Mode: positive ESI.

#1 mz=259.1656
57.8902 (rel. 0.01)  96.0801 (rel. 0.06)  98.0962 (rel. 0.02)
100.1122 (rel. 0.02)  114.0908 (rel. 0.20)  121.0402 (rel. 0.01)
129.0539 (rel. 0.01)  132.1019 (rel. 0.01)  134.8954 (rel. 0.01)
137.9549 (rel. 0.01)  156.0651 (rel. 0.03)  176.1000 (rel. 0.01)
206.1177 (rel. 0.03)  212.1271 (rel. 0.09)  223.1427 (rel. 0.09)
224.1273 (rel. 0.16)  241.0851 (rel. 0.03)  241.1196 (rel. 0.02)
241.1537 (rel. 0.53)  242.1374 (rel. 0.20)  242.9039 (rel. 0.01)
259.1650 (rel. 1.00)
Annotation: C12H23N2O4+; most likely C12H22N2O4 as [M+H]+. No structure assigned. Confidence 0.78. Retention time: 0.9 min.
Fragment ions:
- m/z 96.0801 C6H10N+
- m/z 114.0908 C6H12NO+
- m/z 156.0651 C7H10NO3+
- m/z 206.1177 C12H16NO2+ (2 H2O + NH3 lost)
- m/z 212.1271 C11H18NO3+ (CH5NO lost)
- m/z 223.1427 C12H19N2O2+ (2 H2O lost)
- m/z 224.1273 C12H18NO3+ (H2O + NH3 lost)
- m/z 241.1537 C12H21N2O3+ (H2O lost)
- m/z 242.1374 C12H20NO4+ (NH3 lost)
- m/z 259.1650 C12H23N2O4+ precursor

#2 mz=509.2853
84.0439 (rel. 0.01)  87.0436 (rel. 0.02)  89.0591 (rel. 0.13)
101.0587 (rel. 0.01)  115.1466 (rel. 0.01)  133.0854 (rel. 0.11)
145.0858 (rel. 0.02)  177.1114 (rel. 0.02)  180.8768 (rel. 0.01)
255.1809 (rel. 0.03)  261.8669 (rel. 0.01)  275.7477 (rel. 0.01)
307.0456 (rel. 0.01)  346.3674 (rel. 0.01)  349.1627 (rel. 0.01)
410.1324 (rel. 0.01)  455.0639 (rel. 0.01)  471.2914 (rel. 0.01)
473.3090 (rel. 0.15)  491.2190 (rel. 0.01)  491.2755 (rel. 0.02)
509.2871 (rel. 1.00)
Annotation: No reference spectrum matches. No confident formula. Neutral losses: H2O to 491.2755, HCl to 473.3090. Small ions: 145.0858 C7H13O3+, 133.0854 C6H13O3+, 89.0591 C4H9O2+, 87.0436 C4H7O2+, 84.0439 C4H6NO+. Commonly read as 133.0854 (polyethylene glycol unit), 89.0591 (polyethylene glycol unit), though other structures fit. Retention time: 4.8 min.

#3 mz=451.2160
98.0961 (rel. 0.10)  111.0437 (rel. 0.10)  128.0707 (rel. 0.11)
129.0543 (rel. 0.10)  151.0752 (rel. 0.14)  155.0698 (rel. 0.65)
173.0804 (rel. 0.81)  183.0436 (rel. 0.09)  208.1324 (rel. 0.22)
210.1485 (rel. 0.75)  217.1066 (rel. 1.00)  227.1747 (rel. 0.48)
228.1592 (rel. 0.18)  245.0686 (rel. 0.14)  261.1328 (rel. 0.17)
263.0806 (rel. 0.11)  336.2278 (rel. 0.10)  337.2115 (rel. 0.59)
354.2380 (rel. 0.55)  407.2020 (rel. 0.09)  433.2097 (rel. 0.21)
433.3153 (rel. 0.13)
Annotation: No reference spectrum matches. No confident formula. Small ions: 173.0804 C8H13O4+, 155.0698 C8H11O3+, 151.0752 C9H11O2+, 129.0543 C6H9O3+, 111.0437 C6H7O2+, 98.0961 C6H12N+. Retention time: 5.2 min.

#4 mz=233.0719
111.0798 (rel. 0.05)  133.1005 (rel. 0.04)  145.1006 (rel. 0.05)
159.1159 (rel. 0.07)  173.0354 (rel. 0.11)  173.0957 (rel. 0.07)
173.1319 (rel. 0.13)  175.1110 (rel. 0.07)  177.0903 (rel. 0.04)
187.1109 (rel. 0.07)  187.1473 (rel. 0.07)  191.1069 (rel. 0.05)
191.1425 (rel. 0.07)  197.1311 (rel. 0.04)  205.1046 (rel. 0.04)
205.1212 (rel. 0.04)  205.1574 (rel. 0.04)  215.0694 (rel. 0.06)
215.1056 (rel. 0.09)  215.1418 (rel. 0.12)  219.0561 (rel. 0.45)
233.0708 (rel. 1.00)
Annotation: Tentative composition C13H14O2P+. This scan alone may not settle the call. Retention time: 6.3 min.

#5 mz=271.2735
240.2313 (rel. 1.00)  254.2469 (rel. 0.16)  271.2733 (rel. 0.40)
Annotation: C16H35N2O+; most likely C16H34N2O as [M+H]+. No structure assigned. Confidence 0.99. Retention time: 7.5 min.
Ranked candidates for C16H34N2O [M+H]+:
- N-[3-(methylamino)propyl]dodecanamide, CCCCCCCCCCCC(=O)NCCCNC 30%
- N-(3-aminopropyl)-N-methyldodecanamide, CCCCCCCCCCCC(=O)N(C)CCCN 7%
- not listed 63%
Fragment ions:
- m/z 240.2313 C15H30NO+ (CH5N lost)
- m/z 254.2469 C16H32NO+ (NH3 lost)
- m/z 271.2733 C16H35N2O+ precursor

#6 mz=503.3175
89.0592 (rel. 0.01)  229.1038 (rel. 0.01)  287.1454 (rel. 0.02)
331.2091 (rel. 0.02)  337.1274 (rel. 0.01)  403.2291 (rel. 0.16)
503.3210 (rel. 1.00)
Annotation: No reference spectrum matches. No confident formula. Retention time: 7.9 min.

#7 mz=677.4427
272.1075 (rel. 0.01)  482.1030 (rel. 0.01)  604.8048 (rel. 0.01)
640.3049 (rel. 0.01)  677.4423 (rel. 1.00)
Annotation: Ion formula C33H66NaO12+; adduct and structure open. Another ion of the same compound would help confirm this. Retention time: 8.9 min.

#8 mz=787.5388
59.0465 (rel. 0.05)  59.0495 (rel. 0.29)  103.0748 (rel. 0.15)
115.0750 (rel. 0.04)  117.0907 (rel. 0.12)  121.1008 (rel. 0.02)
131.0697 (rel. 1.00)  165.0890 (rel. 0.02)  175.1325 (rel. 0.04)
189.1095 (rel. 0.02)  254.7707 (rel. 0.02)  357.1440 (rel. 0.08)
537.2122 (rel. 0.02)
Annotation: Tentative composition C39H79O15+. Another ion of the same compound would help confirm this. Confidence 0.68. Retention time: 9.3 min.
Fragment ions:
- m/z 59.0495 C3H7O+
- m/z 103.0748 C5H11O2+
- m/z 117.0907 C6H13O2+
- m/z 131.0697 C6H11O3+

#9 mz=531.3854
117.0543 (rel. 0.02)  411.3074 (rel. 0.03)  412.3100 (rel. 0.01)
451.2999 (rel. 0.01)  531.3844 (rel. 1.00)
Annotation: Tentative composition C27H56NaO8+. Another ion of the same compound would help confirm this. Confidence 0.69. Retention time: 10.3 min.
Fragment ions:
- m/z 117.0543 C5H9O3+
- m/z 411.3074 C22H44NaO5+
- m/z 531.3844 C27H56NaO8+ precursor

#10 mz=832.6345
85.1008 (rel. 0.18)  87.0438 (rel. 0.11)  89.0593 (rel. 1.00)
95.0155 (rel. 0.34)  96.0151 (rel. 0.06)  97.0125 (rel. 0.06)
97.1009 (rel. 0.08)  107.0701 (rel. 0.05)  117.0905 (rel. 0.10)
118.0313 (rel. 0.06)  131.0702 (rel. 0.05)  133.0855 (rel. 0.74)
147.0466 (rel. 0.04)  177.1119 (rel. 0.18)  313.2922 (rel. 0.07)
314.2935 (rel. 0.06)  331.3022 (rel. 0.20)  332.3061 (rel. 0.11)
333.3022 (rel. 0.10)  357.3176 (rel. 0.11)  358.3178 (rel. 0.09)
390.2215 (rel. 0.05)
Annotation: C42H90NO14+; most likely C42H86O14 as [M+NH4]+. No structure assigned. Confidence 0.89. Retention time: 11.0 min.
Ranked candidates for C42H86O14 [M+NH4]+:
- CCCCCCCCCCCCCCCCOCCOCCOCCOCCOCCOCCOCCOCCOCCOCCOCCOCCOCCO 30%
- not listed 70%
Fragment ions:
- m/z 85.1008 C6H13+
- m/z 87.0438 C4H7O2+
- m/z 89.0593 C4H9O2+
- m/z 97.0125 CH5O5+
- m/z 97.1009 C7H13+
- m/z 107.0701 C4H11O3+
- m/z 117.0905 C6H13O2+
- m/z 131.0702 C6H11O3+
- m/z 133.0855 C6H13O3+
- m/z 177.1119 C8H17O4+
- m/z 332.3061 C23H40O+•
- m/z 333.3022 C22H39NO+•

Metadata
Source given for the study: environmental samples
Acquired on: LTQ Orbitrap Elite
Sample: material: aerosol; latitude and longitude as deposited: 32.63 N, 117.14 W; setting: coastal air; method: LC-MS/MS positive mode, LTQ Orbitrap Elite
Study: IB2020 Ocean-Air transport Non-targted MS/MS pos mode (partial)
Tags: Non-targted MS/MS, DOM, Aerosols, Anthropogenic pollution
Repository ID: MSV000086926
